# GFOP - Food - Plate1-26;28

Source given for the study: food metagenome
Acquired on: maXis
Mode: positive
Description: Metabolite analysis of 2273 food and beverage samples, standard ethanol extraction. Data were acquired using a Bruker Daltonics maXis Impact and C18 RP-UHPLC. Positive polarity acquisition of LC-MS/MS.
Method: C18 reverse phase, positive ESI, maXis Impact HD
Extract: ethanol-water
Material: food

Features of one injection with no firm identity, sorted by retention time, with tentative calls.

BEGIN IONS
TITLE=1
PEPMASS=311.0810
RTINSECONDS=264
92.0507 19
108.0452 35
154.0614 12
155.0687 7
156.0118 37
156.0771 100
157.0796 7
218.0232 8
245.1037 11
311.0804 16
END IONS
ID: Likely Sulfadimethoxine, COc1cc(NS(=O)(=O)c2ccc(N)cc2)nc(OC)n1 (C12H14N4O4S, [M+H]+).
Possible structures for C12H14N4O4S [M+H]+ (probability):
  0.79 Sulfadimethoxine, COc1cc(NS(=O)(=O)c2ccc(N)cc2)nc(OC)n1
  0.09 sulphamoprine, COc1cc(OC)nc(NS(=O)(=O)c2ccc(N)cc2)n1
  0.05 Sulfadoxine, COc1ncnc(NS(=O)(=O)c2ccc(N)cc2)c1OC
  0.07 not listed
Peaks:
  311.0804 C12H15N4O4S+ precursor
  245.1037 C12H13N4O2+ (loss of H2O2S)
  218.0232 C6H8N3O4S+ (*S(=O)(=O)Nc1cc(OC)nc(OC)n1)
  156.0771 C6H10N3O2+ (*Nc1cc(OC)nc(OC)n1)
  156.0118 C6H6NO2S+ (*S(=O)(=O)c1ccc(N)cc1)
  154.0614 C6H8N3O2+ (*Nc1cc(OC)nc(OC)n1)
  108.0452 C6H6NO+
  92.0507 C6H6N+ (*c1ccc(N)cc1)

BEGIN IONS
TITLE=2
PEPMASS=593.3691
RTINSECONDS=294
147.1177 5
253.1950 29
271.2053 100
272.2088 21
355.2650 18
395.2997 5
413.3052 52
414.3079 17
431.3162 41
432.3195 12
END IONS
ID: Composition C33H53O9+; not identified further.

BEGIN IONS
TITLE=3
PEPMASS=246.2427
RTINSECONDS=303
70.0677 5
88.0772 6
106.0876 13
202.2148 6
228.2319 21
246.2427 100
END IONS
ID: Composition C14H32NO2+; not identified further. A better scan would help confirm this.

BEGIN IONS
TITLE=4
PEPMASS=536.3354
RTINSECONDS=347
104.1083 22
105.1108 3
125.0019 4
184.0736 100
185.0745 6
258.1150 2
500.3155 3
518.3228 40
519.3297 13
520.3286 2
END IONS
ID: Ion C26H51NO8P+, likely [M+H]+ of C26H50NO8P; structure open. Class: Glycerophospholipids.
Peaks:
  184.0736 C5H15NO4P+
  104.1083 C5H14NO+

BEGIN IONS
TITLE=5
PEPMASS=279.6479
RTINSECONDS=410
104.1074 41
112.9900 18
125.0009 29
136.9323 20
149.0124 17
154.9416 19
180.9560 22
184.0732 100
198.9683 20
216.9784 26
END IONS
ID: Formula: undetermined. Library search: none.

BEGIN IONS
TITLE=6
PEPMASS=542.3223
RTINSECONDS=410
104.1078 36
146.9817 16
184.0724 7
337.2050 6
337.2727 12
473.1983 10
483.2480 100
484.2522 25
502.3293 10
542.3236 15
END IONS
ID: Composition C26H50NNaO7P+; not identified further. A better scan would help confirm this.

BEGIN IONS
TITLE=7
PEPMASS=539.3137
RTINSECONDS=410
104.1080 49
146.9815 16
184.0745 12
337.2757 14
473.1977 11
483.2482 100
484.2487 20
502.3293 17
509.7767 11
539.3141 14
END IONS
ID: Best ion formula, uncertain: C29H48O7P+. This ion alone may not settle the call.

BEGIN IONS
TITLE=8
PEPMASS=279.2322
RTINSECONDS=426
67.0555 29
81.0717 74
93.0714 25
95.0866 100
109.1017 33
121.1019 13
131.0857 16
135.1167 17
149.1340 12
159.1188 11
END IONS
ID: Likely the lipid FA 18:3 (C18H30O2, [M+H]+).
Peaks:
  149.1340 C11H17+
  135.1167 C10H15+
  131.0857 C10H11+
  121.1019 C9H13+
  109.1017 C8H13+
  95.0866 C7H11+
  67.0555 C5H7+

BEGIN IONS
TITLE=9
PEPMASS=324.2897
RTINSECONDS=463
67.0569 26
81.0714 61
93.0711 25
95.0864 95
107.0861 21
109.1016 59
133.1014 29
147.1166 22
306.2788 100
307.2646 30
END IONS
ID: Composition C20H38NO2+; not identified further.
Peaks:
  307.2646 C20H35O2+ (loss of NH3)
  147.1166 C11H15+
  133.1014 C10H13+
  109.1016 C8H13+
  107.0861 C8H11+
  95.0864 C7H11+
  93.0711 C7H9+

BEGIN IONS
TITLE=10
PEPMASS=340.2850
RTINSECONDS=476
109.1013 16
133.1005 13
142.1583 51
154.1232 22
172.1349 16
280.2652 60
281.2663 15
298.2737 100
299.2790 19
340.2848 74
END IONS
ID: Composition C20H38NO3+; not identified further. A better scan would help confirm this.

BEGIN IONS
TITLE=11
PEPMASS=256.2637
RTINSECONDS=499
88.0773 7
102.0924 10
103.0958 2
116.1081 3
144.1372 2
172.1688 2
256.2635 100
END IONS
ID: Composition C16H34NO+; not identified further. A better scan would help confirm this.

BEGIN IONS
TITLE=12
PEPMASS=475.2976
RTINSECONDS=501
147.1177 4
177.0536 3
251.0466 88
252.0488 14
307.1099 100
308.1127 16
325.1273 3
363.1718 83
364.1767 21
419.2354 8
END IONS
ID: Composition C28H44O4P+; not identified further. A better scan would help confirm this.

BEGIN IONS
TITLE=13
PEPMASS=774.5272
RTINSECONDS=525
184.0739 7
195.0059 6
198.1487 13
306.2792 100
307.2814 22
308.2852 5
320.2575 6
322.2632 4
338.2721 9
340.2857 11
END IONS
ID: Tentatively the lipid PS 35:2 (C41H76NO10P, [M+H]+).
Peaks:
  340.2857 C20H38NO3+
  338.2721 C20H36NO3+
  306.2792 C20H36NO+
  195.0059 C5H8O6P+
  184.0739 C5H15NO4P+

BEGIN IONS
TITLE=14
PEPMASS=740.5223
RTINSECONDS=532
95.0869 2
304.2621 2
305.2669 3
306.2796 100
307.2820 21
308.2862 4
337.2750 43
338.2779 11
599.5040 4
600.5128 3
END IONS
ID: Likely LNAPE 18:2/N-18:2, CCCCCC=CCC=CCCCCCCCC(=O)NCCOP(=O)(O)OCC(O)COC(=O)CCCCCCCC=CCC=CCCCCC or a close isomer (C41H74NO8P, [M+H]+).
Possible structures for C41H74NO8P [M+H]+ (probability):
  0.73 LNAPE 18:2/N-18:2, CCCCCC=CCC=CCCCCCCCC(=O)NCCOP(=O)(O)OCC(O)COC(=O)CCCCCCCC=CCC=CCCCCC
  0.27 not listed
Peaks:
  599.5040 C39H67O4+
  337.2750 C21H37O3+
  306.2796 C20H36NO+

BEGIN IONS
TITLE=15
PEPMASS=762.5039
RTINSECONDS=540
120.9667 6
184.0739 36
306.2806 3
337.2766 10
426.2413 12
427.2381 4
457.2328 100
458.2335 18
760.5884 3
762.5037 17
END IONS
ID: Ion C41H74NNaO8P+, likely [M+Na]+ of C41H74NO8P; structure open.
Possible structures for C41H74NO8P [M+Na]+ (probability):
  0.30 LNAPE 18:2/N-18:2, CCCCCC=CCC=CCCCCCCCC(=O)NCCOP(=O)(O)OCC(O)COC(=O)CCCCCCCC=CCC=CCCCCC
  0.70 not listed
Peaks:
  762.5037 C41H74NNaO8P+ precursor
  457.2328 C21H39NaO7P+
  337.2766 C21H37O3+

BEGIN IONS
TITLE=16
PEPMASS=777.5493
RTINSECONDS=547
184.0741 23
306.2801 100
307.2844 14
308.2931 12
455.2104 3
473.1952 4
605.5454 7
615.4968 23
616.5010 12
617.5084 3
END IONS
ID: Likely the lipid PS 35:1 (C41H78NO10P, [M+H]+). What was isolated is the M+1 isotope of that ion.

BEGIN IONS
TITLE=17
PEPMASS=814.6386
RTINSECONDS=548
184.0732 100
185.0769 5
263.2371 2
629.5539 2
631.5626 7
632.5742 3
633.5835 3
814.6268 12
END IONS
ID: Best ion formula, uncertain: C46H89NO8P+. Class: Glycerophospholipids.
Peaks:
  814.6268 C46H89NO8P+ precursor
  184.0732 C9H12O4+•

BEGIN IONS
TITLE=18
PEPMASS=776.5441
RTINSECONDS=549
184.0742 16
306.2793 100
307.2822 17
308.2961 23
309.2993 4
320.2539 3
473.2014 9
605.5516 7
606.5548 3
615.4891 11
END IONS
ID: Likely the lipid PS 35:1 (C41H78NO10P, [M+H]+).
Peaks:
  605.5516 C39H73O4+
  308.2961 C20H38NO+
  306.2793 C20H36NO+
  184.0742 C5H15NO4P+

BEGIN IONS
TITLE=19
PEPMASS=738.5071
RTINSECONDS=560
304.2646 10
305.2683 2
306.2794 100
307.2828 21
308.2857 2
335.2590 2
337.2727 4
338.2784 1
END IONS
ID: Likely the lipid PE 34:2 (C39H74NO8P, [M+Na]+). This ion alone may not settle the call.
Peaks:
  337.2727 C19H38NaO3+
  304.2646 C20H34NO+

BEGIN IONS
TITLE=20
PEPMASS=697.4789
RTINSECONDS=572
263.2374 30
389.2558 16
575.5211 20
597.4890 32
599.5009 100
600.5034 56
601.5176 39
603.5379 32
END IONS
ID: Composition C39H70O8P+; not identified further. A better scan would help confirm this.

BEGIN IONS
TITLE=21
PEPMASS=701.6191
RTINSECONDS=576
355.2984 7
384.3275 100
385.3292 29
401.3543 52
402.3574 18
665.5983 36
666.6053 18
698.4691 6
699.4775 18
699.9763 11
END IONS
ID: Best ion formula, uncertain: C44H81N2O4+. Class: Fatty Acyls.
Possible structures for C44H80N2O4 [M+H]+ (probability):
  0.28 CCCCCCC(O)CCCCCCCCCCC(=O)NCc1cccc(CNC(=O)CCCCCCCCCCC(O)CCCCCC)c1
  0.17 CCCCCCC(O)CCCCCCCCCCC(=O)NCc1ccc(CNC(=O)CCCCCCCCCCC(O)CCCCCC)cc1
  0.03 CCCCCCCC(O)CCCCCCCCCC(=O)NCc1cccc(CNC(=O)CCCCCCCCCC(O)CCCCCCC)c1
  0.52 not listed
Peaks:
  665.5983 C44H77N2O2+ (loss of 2 H2O)
  401.3543 C26H45N2O+
  384.3275 C26H42NO+
  355.2984 C20H39N2O3+

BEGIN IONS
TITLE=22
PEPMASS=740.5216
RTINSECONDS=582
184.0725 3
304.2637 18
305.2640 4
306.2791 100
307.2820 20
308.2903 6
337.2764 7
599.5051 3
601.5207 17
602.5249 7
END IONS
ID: Likely LNAPE 18:2/N-18:2, CCCCCC=CCC=CCCCCCCCC(=O)NCCOP(=O)(O)OCC(O)COC(=O)CCCCCCCC=CCC=CCCCCC or a close isomer (C41H74NO8P, [M+H]+).
Possible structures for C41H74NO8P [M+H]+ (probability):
  0.76 LNAPE 18:2/N-18:2, CCCCCC=CCC=CCCCCCCCC(=O)NCCOP(=O)(O)OCC(O)COC(=O)CCCCCCCC=CCC=CCCCCC
  0.24 not listed
Peaks:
  601.5207 C39H69O4+
  337.2764 C21H37O3+
  306.2791 C20H36NO+
  304.2637 C20H34NO+

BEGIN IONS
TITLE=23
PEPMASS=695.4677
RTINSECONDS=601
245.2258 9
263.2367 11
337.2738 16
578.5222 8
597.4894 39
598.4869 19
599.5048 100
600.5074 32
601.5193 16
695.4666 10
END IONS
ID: Best ion formula, uncertain: C39H68O8P+. A better scan would help confirm this.
Peaks:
  695.4666 C39H68O8P+ precursor
  599.5048 C39H67O4+ (loss of HO4P)
  597.4894 C39H65O4+ (loss of H3PO4)
  337.2738 C21H37O3+

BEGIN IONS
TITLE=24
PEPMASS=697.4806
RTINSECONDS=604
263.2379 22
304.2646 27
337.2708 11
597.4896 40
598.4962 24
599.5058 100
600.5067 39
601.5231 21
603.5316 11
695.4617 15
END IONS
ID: Tentatively the lipid PA 36:4 (C39H69O8P, [M+H]+).
Peaks:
  601.5231 C39H69O4+ (loss of HO4P)
  599.5058 C39H67O4+ (loss of H3PO4)
  598.4962 C39H66O4+•
  597.4896 C39H65O4+ (loss of H5O4P)
  263.2379 C18H31O+

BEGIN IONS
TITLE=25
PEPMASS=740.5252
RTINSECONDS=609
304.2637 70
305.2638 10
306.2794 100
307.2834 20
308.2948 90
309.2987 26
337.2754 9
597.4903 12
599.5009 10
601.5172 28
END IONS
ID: [M+H]+ of C41H74NO8P; a weak lead is CCC=CCC=CCC=CCCCCCCCC(=O)OCC(O)COP(=O)(O)OCCNC(=O)CCCCCCCC=CCCCCCCCC or something close to it.
Possible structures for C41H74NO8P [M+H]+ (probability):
  0.40 CCC=CCC=CCC=CCCCCCCCC(=O)OCC(O)COP(=O)(O)OCCNC(=O)CCCCCCCC=CCCCCCCCC
  0.60 not listed
Peaks:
  337.2754 C21H37O3+
  308.2948 C20H38NO+
  306.2794 C20H36NO+
  304.2637 C20H34NO+

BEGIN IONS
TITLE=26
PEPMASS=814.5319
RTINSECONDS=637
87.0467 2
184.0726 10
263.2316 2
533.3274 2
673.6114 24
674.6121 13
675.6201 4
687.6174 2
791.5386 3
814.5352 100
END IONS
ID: Best ion formula, uncertain: C45H78NNaO8P+. This ion alone may not settle the call.

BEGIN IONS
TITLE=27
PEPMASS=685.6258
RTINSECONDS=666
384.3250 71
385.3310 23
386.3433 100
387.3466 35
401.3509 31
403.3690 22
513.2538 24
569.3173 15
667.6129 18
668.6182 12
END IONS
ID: Formula: undetermined. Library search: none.

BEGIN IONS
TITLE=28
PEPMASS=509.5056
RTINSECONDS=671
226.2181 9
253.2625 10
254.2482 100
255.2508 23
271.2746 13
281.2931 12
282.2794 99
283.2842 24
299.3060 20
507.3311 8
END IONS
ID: [M+H]+ of C32H64N2O2; a weak lead is N-[2-(tetradecanoylamino)ethyl]hexadecanamide, CCCCCCCCCCCCCCCC(=O)NCCNC(=O)CCCCCCCCCCCCC or something close to it.
Possible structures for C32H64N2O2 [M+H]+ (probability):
  0.50 N-[2-(tetradecanoylamino)ethyl]hexadecanamide, CCCCCCCCCCCCCCCC(=O)NCCNC(=O)CCCCCCCCCCCCC
  0.50 not listed
Peaks:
  299.3060 C18H39N2O+
  282.2794 C18H36NO+
  271.2746 C16H35N2O+
  254.2482 C16H32NO+
  226.2181 C14H28NO+

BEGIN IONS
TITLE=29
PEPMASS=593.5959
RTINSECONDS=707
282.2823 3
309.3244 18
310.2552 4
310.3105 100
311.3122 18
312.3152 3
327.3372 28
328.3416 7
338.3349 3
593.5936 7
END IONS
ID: Likely CCCCCCCCCCCCCCCCCC(=O)NCCNC(=O)CCCCCCCCCCCCCCCCC or a close isomer (C38H76N2O2, [M+H]+).
Possible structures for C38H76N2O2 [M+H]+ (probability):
  0.75 CCCCCCCCCCCCCCCCCC(=O)NCCNC(=O)CCCCCCCCCCCCCCCCC
  0.25 not listed
Peaks:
  327.3372 C20H43N2O+
  310.3105 C20H40NO+

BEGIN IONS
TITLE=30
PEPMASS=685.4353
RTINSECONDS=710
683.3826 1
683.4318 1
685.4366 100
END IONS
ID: Composition C42H63NaO4P+; not identified further. This ion alone may not settle the call.
